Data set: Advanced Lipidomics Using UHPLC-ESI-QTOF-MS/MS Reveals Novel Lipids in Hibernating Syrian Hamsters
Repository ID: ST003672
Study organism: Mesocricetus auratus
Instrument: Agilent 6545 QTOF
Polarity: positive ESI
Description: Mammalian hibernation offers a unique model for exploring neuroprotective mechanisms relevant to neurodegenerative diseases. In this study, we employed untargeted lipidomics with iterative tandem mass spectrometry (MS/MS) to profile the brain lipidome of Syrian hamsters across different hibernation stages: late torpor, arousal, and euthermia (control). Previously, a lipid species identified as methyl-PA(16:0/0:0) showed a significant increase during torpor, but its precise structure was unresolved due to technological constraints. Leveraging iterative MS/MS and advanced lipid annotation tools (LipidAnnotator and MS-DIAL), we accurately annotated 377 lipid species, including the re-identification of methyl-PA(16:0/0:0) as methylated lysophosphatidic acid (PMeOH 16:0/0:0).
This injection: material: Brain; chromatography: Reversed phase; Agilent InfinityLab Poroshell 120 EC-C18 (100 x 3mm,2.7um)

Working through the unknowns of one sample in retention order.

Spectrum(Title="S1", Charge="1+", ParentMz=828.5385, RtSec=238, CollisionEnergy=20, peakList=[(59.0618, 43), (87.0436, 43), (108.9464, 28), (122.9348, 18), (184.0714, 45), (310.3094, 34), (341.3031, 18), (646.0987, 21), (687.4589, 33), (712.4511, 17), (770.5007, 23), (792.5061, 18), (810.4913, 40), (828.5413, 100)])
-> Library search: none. Formula: undetermined. By mass alone: 87.0436 C4H7O2+, 59.0618 C2H7N2+.

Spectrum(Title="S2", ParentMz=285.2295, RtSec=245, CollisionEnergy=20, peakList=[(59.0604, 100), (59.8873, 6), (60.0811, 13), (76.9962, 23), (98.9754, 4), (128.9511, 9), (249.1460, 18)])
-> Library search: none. Formula: undetermined. By mass alone: 60.0811 C3H10N+, 59.0604 C2H7N2+.

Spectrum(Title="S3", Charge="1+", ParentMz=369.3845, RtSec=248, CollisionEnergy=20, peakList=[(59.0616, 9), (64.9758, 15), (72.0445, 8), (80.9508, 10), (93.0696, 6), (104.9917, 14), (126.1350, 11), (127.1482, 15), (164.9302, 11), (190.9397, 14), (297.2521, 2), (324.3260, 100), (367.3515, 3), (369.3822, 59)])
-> Tentative composition C23H49N2O+. Confidence 0.71.
Structure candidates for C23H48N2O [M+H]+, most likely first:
  Stearamidopropyl dimethylamine, CCCCCCCCCCCCCCCCCC(=O)NCCCN(C)C: 0.39
  N-[3-(dimethylamino)propyl]-16-methylheptadecanamide, CC(C)CCCCCCCCCCCCCCC(=O)NCCCN(C)C: 0.16
  N-[1-(dimethylamino)propan-2-yl]octadecanamide, CCCCCCCCCCCCCCCCCC(=O)NC(C)CN(C)C: 0.05
  not listed: 0.40
Annotated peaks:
  59.0616 C2H7N2+
  72.0445 C3H6NO+
  93.0696 C7H9+
  127.1482 C9H19+
  324.3260 C21H42NO+ (loss of C2H7N)
  369.3822 precursor

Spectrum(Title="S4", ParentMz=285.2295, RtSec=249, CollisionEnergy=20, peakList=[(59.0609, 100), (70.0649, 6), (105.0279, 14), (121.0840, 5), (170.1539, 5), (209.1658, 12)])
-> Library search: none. Tentative formulas, best first: C14H29N4O2+ 0.34. By mass alone: 70.0649 C4H8N+, 59.0609 C2H7N2+.

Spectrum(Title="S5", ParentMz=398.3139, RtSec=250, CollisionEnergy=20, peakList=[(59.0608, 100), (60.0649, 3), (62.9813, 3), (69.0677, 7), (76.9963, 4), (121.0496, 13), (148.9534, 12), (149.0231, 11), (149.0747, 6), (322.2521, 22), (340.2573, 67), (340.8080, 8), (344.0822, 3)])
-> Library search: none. Tentative formulas, best first: C20H40N5O3+ 0.35. By mass alone: 59.0608 C2H7N2+.

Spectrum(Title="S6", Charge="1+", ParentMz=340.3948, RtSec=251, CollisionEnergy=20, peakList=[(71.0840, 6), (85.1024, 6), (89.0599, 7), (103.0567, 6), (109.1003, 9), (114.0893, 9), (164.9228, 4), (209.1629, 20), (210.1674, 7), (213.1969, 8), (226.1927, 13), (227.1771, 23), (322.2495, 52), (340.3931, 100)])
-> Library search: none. Formula: undetermined. By mass alone: 89.0599 C4H9O2+, 85.1024 C6H13+, 71.0840 C5H11+. The spectrum may be mixed.

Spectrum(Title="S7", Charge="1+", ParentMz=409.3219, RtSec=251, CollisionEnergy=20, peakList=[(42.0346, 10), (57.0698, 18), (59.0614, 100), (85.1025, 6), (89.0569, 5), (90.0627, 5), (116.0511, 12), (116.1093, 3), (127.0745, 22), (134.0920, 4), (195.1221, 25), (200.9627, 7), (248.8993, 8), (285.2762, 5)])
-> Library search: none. Formula: undetermined. By mass alone: 85.1025 C6H13+, 59.0614 C2H7N2+, 57.0698 C4H9+, 42.0346 C2H4N+.

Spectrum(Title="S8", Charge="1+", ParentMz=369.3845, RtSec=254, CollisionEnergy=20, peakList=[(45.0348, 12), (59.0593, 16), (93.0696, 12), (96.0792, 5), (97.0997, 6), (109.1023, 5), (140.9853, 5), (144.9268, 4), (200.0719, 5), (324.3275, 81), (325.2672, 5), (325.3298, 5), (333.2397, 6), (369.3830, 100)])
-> Tentative composition C23H49N2O+. This scan alone may not settle the call. Confidence 0.70.
Structure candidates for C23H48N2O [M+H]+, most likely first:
  Stearamidopropyl dimethylamine, CCCCCCCCCCCCCCCCCC(=O)NCCCN(C)C: 0.24
  N-[3-(dimethylamino)propyl]-16-methylheptadecanamide, CC(C)CCCCCCCCCCCCCCC(=O)NCCCN(C)C: 0.10
  N-[1-(dimethylamino)propan-2-yl]octadecanamide, CCCCCCCCCCCCCCCCCC(=O)NC(C)CN(C)C: 0.03
  not listed: 0.63
Annotated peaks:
  45.0348 C2H5O+
  59.0593 C2H7N2+
  93.0696 C7H9+
  96.0792 C6H10N+
  97.0997 C7H13+
  109.1023 C8H13+
  324.3275 C21H42NO+ (loss of C2H7N)
  369.3830 precursor

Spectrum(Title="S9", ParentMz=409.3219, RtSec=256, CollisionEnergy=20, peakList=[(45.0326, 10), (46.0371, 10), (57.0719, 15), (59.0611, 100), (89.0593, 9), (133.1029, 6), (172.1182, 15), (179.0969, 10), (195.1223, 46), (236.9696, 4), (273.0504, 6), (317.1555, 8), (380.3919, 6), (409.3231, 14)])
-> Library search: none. Formula: undetermined. By mass alone: 89.0593 C4H9O2+, 59.0611 C2H7N2+, 45.0326 C2H5O+.

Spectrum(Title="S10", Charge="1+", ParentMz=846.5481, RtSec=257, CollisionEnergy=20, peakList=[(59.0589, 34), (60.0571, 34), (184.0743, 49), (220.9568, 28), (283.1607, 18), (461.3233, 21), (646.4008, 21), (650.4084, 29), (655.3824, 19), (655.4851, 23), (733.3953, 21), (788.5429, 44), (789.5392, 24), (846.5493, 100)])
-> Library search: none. Formula: undetermined. By mass alone: 59.0589 C2H7N2+.

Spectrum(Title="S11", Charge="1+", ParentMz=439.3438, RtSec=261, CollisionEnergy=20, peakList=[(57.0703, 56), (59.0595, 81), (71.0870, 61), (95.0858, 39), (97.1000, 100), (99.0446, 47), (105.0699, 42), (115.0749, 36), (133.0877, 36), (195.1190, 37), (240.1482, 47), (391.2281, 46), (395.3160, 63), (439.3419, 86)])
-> Ion formula C26H47O5+; adduct and structure open. This scan alone may not settle the call. Confidence 0.95.
Annotated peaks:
  57.0703 C4H9+
  71.0870 C5H11+
  95.0858 C7H11+
  97.1000 C7H13+
  99.0446 C5H7O2+
  105.0699 C8H9+
  115.0749 C6H11O2+
  395.3160 C24H43O4+ (loss of C2H4O)
  439.3419 precursor

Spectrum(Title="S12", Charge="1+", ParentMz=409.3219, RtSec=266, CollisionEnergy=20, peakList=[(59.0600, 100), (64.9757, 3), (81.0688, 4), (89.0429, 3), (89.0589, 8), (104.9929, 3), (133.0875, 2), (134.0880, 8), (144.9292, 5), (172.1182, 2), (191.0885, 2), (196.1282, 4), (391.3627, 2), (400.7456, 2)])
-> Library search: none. Formula: undetermined. By mass alone: 89.0589 C4H9O2+, 59.0600 C2H7N2+.

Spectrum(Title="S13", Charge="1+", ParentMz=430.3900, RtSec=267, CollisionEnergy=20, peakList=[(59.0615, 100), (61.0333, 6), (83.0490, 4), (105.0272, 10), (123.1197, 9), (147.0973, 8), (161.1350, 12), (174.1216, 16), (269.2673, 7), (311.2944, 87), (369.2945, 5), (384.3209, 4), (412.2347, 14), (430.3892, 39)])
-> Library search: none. Formula: undetermined. By mass alone: 174.1216 C7H16N3O2+, 59.0615 C2H7N2+.

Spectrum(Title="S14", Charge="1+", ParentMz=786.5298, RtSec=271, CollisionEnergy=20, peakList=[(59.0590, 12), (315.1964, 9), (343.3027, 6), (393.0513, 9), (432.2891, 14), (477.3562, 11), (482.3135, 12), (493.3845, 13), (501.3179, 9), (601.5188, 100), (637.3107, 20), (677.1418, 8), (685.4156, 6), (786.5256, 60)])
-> Likely formula C42H76NO10P ([M+H]+, ion C42H77NO10P+). Confidence 0.74.
Annotated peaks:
  343.3027 C24H39O+
  477.3562 C29H49O5+
  482.3135 C26H44NO7+
  501.3179 C23H50O9P+
  601.5188 C39H69O4+
  786.5256 precursor

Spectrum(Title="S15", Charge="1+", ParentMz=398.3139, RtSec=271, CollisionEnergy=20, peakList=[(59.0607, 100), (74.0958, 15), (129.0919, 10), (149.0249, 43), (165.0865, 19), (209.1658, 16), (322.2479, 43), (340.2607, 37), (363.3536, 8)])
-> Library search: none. Formula: undetermined. By mass alone: 74.0958 C4H12N+, 59.0607 C2H7N2+.

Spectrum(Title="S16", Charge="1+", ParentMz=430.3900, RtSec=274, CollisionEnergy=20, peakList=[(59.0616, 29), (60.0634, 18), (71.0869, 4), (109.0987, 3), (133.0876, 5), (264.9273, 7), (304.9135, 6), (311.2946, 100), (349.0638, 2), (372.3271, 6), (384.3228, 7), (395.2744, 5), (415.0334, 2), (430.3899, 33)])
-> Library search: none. Tentative formulas, best first: C25H52NO4+ 0.53.

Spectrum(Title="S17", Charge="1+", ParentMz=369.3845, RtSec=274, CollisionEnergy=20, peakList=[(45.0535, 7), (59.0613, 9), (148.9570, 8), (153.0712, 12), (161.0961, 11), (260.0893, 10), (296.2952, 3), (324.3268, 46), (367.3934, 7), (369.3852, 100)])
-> Tentative composition C23H49N2O+. Confidence 0.66. The spectrum may be mixed.
Structure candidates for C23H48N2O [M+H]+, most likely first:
  Stearamidopropyl dimethylamine, CCCCCCCCCCCCCCCCCC(=O)NCCCN(C)C: 0.46
  N-[3-(dimethylamino)propyl]-16-methylheptadecanamide, CC(C)CCCCCCCCCCCCCCC(=O)NCCCN(C)C: 0.06
  not listed: 0.48
Annotated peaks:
  59.0613 C2H7N2+
  296.2952 C19H38NO+ (loss of C4H11N)
  324.3268 C21H42NO+ (loss of C2H7N)
  369.3852 precursor

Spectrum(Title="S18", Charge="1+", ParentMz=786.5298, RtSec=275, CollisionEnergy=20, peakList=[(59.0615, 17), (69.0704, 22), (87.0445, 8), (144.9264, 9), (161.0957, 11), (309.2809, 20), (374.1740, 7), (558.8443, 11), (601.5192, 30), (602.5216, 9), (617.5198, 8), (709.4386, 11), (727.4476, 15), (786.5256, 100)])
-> Likely the lipid PS 36:3 (C42H76NO10P, [M+H]+). Confidence 0.74.
Annotated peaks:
  69.0704 C5H9+
  87.0445 C4H7O2+
  161.0957 C11H13O+
  309.2809 C20H37O2+
  601.5192 C39H69O4+
  709.4386 C39H66O9P+ (loss of C3H11NO)
  727.4476 C39H68O10P+ (loss of C3H9N)
  786.5256 precursor

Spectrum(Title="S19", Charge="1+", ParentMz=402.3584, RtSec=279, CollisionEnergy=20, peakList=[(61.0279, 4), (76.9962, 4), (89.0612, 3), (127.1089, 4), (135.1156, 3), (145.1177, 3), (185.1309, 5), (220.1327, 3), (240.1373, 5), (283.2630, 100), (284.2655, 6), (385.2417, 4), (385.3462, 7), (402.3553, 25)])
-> Tentative composition C23H48NO4+. This spectrum alone may not be enough to confirm it. Confidence 0.73.
Annotated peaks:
  61.0279 C2H5O2+
  185.1309 C14H17+
  283.2630 C18H35O2+
  402.3553 precursor

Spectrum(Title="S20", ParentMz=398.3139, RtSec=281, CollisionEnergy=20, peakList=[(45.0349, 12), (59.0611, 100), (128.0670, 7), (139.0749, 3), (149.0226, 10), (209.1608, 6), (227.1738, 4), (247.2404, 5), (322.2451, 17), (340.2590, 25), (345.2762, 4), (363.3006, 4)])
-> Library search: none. Tentative formulas, best first: C20H40N5O3+ 0.22. By mass alone: 59.0611 C2H7N2+, 45.0349 C2H5O+.

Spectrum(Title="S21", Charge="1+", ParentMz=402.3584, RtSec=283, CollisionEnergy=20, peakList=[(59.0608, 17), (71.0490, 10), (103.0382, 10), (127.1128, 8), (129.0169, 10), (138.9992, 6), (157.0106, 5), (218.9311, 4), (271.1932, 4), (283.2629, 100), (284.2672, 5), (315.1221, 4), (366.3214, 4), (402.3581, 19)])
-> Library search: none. Tentative formulas, best first: C23H48NO4+ 0.70. If C23H48NO4+: peaks explained: 283.2629 C18H35O2+, 127.1128 C8H15O+, 103.0382 C4H7O3+, 71.0490 C4H7O+.

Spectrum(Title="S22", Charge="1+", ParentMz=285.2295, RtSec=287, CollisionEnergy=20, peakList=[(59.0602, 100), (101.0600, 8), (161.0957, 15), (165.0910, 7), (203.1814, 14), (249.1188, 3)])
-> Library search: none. Tentative formulas, best first: C19H29N2+ 0.19. By mass alone: 59.0602 C2H7N2+.

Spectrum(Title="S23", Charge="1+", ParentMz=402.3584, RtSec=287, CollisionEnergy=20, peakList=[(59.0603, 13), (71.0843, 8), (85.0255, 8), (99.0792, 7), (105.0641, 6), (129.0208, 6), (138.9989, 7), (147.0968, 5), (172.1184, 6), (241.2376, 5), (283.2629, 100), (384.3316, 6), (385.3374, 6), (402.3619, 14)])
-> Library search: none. Tentative formulas, best first: C23H48NO4+ 0.46. By mass alone: 105.0641 C3H9N2O2+, 71.0843 C5H11+, 59.0603 C2H7N2+.

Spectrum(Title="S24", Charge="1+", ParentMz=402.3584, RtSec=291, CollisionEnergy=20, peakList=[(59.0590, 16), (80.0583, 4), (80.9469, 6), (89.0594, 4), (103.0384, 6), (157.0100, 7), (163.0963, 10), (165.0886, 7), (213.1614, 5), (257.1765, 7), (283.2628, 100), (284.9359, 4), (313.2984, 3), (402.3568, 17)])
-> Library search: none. Tentative formulas, best first: C23H48NO4+ 0.45. By mass alone: 103.0384 C4H7O3+, 59.0590 C2H7N2+.

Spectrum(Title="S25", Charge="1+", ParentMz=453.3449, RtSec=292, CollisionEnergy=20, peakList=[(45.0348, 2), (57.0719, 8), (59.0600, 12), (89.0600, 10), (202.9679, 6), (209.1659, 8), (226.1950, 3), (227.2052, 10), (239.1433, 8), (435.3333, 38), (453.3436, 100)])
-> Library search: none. Formula: undetermined. Mass differences fit H2O to 435.3333. By mass alone: 89.0600 C4H9O2+, 59.0600 C2H7N2+, 45.0348 C2H5O+. Often a marker: 89.0600 (polyethylene glycol unit); isomers are possible.

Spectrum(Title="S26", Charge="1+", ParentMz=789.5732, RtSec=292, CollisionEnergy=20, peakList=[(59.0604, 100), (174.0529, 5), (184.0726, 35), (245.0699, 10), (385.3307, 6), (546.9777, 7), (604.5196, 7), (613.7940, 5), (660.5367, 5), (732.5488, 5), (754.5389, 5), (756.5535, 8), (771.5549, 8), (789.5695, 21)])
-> Likely the lipid PC 34:3;O (C42H78NO9P, [M+NH4]+). This scan alone may not settle the call. Confidence 0.71.
Annotated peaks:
  59.0604 C2H7N2+
  184.0726 C5H15NO4P+
  732.5488 C40H79NO8P+ (loss of C2H3NO)
  754.5389 C42H77NO8P+ (loss of H2O + NH3)
  771.5549 C42H80N2O8P+ (loss of H2O)
  789.5695 precursor

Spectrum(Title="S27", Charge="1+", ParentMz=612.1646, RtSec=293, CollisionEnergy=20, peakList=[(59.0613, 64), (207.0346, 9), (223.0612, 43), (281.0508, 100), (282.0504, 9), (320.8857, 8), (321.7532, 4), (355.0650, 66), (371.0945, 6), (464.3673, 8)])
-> Reads as siloxane background ion. This scan alone may not settle the call. Confidence 0.93.

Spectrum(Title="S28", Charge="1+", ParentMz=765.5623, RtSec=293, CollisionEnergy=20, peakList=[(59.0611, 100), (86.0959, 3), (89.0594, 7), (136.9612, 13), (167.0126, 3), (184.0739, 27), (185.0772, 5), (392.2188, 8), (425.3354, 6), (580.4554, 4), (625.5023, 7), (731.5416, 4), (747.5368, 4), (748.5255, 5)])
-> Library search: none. Formula: undetermined. By mass alone: 89.0594 C4H9O2+, 59.0611 C2H7N2+.

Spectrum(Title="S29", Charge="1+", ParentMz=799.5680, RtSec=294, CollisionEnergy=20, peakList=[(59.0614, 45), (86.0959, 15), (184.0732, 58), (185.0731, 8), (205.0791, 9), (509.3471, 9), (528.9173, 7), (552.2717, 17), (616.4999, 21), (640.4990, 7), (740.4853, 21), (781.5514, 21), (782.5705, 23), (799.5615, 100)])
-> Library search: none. Formula: undetermined. Mass differences fit H2O to 781.5514. By mass alone: 86.0959 C5H12N+, 59.0614 C2H7N2+.
